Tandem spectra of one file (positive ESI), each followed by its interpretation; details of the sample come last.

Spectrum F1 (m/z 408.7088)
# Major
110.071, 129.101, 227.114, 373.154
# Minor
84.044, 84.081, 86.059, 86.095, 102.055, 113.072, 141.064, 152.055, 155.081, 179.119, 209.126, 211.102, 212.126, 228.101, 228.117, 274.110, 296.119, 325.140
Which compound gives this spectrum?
Small ions: 113.072 C5H9N2O+, 110.071 C5H8N3+, 102.055 C4H8NO2+, 84.081 C5H10N+, 84.044 C4H6NO+. Commonly read as 110.071 (histidine immonium), 84.081 (lysine or pipecolate immonium), though other structures fit. It comes off at 1.0 min.

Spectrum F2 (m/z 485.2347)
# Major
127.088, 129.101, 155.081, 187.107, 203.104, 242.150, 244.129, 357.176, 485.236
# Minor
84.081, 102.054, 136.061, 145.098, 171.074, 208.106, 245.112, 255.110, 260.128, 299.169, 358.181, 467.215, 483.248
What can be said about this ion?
Tentative composition C20H33N6O8+. A better scan would help confirm this. Confidence 0.61. It comes off at 1.0 min.
Fragment ions: 485.236 C20H33N6O8+ (precursor); 357.176 C15H25N4O6+; 260.128 C15H18NO3+; 245.112 C8H15N5O4+•; 244.129 C10H18N3O4+; 242.150 C11H20N3O3+; 187.107 C8H15N2O3+; 155.081 C7H11N2O2+; 145.098 C6H13N2O2+; 102.054 C4H8NO2+; 84.081 C5H10N+

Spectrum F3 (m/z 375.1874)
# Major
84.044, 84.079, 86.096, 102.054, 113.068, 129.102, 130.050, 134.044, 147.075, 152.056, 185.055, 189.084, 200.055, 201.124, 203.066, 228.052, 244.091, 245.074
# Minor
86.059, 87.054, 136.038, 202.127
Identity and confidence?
Tentative composition C15H27N4O7+. Confidence 0.57. It comes off at 1.0 min.
Fragment ions: 244.091 C9H14N3O5+; 228.052 C9H10NO6+; 203.066 C7H11N2O5+; 201.124 C9H17N2O3+; 200.055 C8H10NO5+; 185.055 C7H9N2O4+; 152.056 C4H10NO5+; 136.038 C5H4N4O+•; 130.050 C5H8NO3+; 129.102 C6H13N2O+; 102.054 C4H8NO2+; 86.096 C5H12N+; 86.059 C4H8NO+; 84.044 C4H6NO+
Candidates for C15H26N4O7 [M+H]+, with the chance of each: 0.07 Leu-Asp-Gln, CC(C)CC(N)C(=O)NC(CC(=O)O)C(=O)NC(CCC(N)=O)C(=O)O; 0.06 Ile-Asp-Gln, CCC(C)C(N)C(=O)NC(CC(=O)O)C(=O)NC(CCC(N)=O)C(=O)O; 0.06 Asp-Ile-Gln, CCC(C)C(NC(=O)C(N)CC(=O)O)C(=O)NC(CCC(N)=O)C(=O)O; 0.06 Glu-Asn-Ile, CCC(C)C(NC(=O)C(CC(N)=O)NC(=O)C(N)CCC(=O)O)C(=O)O; 0.75 other

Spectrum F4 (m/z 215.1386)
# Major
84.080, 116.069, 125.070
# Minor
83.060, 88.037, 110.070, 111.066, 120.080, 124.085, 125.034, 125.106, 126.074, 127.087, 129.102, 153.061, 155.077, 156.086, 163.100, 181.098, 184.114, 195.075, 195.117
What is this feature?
Likely formula C10H18N2O3 ([M+H]+, ion C10H19N2O3+). A better scan would help confirm this. Confidence 0.76. It comes off at 1.0 min.
Fragment ions: 181.098 C9H13N2O2+; 129.102 C6H13N2O+; 127.087 C6H11N2O+; 125.070 C6H9N2O+; 120.080 C8H10N+; 84.080 C5H10N+; 83.060 C4H7N2+

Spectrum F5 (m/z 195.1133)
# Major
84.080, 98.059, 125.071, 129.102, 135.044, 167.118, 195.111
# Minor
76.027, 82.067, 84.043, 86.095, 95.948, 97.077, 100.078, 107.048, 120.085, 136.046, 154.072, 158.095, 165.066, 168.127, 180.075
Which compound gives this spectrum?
Formula candidates: C10H15N2O2+, score 0.46. Mass differences fit CO to 167.118. Small ions: 97.077 C5H9N2+, 84.080 C5H10N+. Commonly read as 84.080 (lysine or pipecolate immonium), though other structures fit. It comes off at 1.0 min.

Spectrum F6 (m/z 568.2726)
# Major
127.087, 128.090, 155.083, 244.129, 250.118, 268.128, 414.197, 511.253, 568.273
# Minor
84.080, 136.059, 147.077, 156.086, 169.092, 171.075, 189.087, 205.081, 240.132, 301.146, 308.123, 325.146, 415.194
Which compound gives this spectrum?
Likely formula C24H37N7O9 ([M+H]+, ion C24H38N7O9+). Class: Polypeptides. Confidence 0.89. It comes off at 1.0 min.
Fragment ions: 568.273 C24H38N7O9+ (precursor); 511.253 C22H35N6O8+; 414.197 C17H28N5O7+; 325.146 C9H21N6O7+; 308.123 C14H18N3O5+; 268.128 C12H18N3O4+; 250.118 C12H16N3O3+; 244.129 C10H18N3O4+; 205.081 C7H13N2O5+; 189.087 C7H13N2O4+; 171.075 C7H11N2O3+; 147.077 C5H11N2O3+; 127.087 C6H11N2O+
Candidates for C24H37N7O9 [M+H]+, with the chance of each: 0.11 NCC(=O)N1CCCC1C(=O)N1CC(O)CC1C(=O)NCC(=O)N1CCCC1C(=O)NC(CCC(N)=O)C(=O)O (in silico); 0.89 other

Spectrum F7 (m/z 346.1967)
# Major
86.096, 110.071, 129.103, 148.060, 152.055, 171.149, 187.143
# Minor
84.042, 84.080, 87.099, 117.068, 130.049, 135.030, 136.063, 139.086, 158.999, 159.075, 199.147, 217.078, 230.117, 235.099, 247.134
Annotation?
Tentative composition C15H28N3O6+. Confidence 0.58. It comes off at 1.0 min.
Fragment ions: 230.117 C14H16NO2+; 171.149 C9H19N2O+; 152.055 C4H10NO5+; 148.060 C5H10NO4+; 139.086 C7H11N2O+; 136.063 C7H8N2O+•; 130.049 C5H8NO3+; 129.103 C6H13N2O+; 110.071 C5H8N3+; 86.096 C5H12N+; 84.080 C5H10N+
Candidates for C15H27N3O6 [M+H]+, with the chance of each: 0.09 CC(C)CC(N)C(=O)NC(C)(C)C(=O)NC(CCC(=O)O)C(=O)O; 0.09 CCC(NC(=O)C(N)CC(C)C)C(=O)NC(CCC(=O)O)C(=O)O (in silico); 0.82 other

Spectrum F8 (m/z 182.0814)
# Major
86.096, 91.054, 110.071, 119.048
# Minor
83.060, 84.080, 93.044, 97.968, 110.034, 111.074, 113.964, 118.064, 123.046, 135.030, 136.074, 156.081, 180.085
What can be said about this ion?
Likely formula C9H11NO3 ([M+H]+, ion C9H12NO3+). It comes off at 1.0 min.

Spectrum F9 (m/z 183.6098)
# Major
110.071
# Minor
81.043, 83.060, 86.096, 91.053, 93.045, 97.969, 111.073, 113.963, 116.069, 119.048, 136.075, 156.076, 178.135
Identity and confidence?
Unknown. It comes off at 1.0 min.

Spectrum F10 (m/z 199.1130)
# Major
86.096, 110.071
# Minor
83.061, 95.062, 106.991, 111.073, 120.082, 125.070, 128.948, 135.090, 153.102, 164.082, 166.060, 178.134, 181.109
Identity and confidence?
No annotation. It comes off at 1.0 min.

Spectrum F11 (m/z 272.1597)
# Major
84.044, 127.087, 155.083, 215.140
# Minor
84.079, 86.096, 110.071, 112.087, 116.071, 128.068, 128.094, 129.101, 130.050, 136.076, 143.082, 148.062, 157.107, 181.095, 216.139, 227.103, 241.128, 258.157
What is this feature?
Tentatively Gly-Pro-Val, CC(C)C(NC(=O)C1CCCN1C(=O)CN)C(=O)O or a related isomer (C12H21N3O4, [M+H]+). Confidence 0.64. It comes off at 1.1 min.
Fragment ions: 227.103 C10H15N2O4+; 215.140 C10H19N2O3+; 143.082 C6H11N2O2+; 136.076 C8H10NO+; 130.050 C5H8NO3+; 127.087 C6H11N2O+; 116.071 C5H10NO2+; 112.087 C5H10N3+; 110.071 C5H8N3+; 86.096 C5H12N+; 84.044 C4H6NO+
Candidates for C12H21N3O4 [M+H]+, with the chance of each: 0.64 Gly-Pro-Val, CC(C)C(NC(=O)C1CCCN1C(=O)CN)C(=O)O; 0.36 other

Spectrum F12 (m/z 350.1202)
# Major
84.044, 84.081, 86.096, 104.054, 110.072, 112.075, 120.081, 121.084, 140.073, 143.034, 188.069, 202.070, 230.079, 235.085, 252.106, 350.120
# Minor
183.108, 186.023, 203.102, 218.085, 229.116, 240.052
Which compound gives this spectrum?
Tentative composition C15H21NNaO7+. A better scan would help confirm this. Confidence 0.76. It comes off at 1.2 min.
Fragment ions: 350.120 C15H21NNaO7+ (precursor); 230.079 C11H13NNaO3+; 202.070 C8H12NO5+; 188.069 C9H11NNaO2+; 143.034 C6H7O4+; 120.081 C8H10N+; 112.075 C6H10NO+; 86.096 C5H12N+; 84.081 C5H10N+; 84.044 C4H6NO+

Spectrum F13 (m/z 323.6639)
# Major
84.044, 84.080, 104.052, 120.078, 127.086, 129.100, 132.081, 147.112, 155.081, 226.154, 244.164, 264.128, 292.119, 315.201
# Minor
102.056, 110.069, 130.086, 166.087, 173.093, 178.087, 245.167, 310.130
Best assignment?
Small ions: 102.056 C4H8NO2+, 84.080 C5H10N+, 84.044 C4H6NO+. Commonly read as 84.080 (lysine or pipecolate immonium), 84.044 (glutamate or glutamine fragment), though other structures fit. It comes off at 1.2 min.

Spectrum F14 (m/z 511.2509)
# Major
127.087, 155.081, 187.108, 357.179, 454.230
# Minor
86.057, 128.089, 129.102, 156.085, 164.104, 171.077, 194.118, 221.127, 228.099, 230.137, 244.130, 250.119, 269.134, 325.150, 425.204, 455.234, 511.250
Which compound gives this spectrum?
Tentatively CC(NC(=O)C1CCCN1C(=O)CNC(=O)C1CC(O)CN1C(=O)C1CCCN1C(=O)CN)C(=O)O or a related isomer (C22H34N6O8, [M+H]+). Confidence 0.67. It comes off at 1.2 min.
Fragment ions: 511.250 C22H35N6O8+ (precursor); 454.230 C20H32N5O7+; 425.204 C19H29N4O7+; 325.150 C14H21N4O5+; 250.119 C12H16N3O3+; 244.130 C10H18N3O4+; 194.118 C11H16NO2+; 187.108 C8H15N2O3+; 171.077 C7H11N2O3+; 155.081 C7H11N2O2+; 129.102 C6H13N2O+; 127.087 C6H11N2O+
Candidates for C22H34N6O8 [M+H]+, with the chance of each: 0.67 CC(NC(=O)C1CCCN1C(=O)CNC(=O)C1CC(O)CN1C(=O)C1CCCN1C(=O)CN)C(=O)O; 0.33 other

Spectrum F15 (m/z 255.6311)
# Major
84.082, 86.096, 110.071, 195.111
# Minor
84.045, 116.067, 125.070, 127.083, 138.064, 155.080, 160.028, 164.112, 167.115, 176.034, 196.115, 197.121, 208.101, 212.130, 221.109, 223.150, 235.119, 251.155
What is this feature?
Unknown. It comes off at 1.2 min.

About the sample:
Source: Gardnerella vaginalis
Instrument: maXis
Preparation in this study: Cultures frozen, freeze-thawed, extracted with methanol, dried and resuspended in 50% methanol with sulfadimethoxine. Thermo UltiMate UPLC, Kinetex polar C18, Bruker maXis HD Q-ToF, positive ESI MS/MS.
Material: bacterial culture
Strain: Gardnerella vaginalis JCP7276
Method: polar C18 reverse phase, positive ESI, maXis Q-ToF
Time: 72 h anaerobic incubation
Medium: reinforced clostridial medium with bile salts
Extract: methanol
Project: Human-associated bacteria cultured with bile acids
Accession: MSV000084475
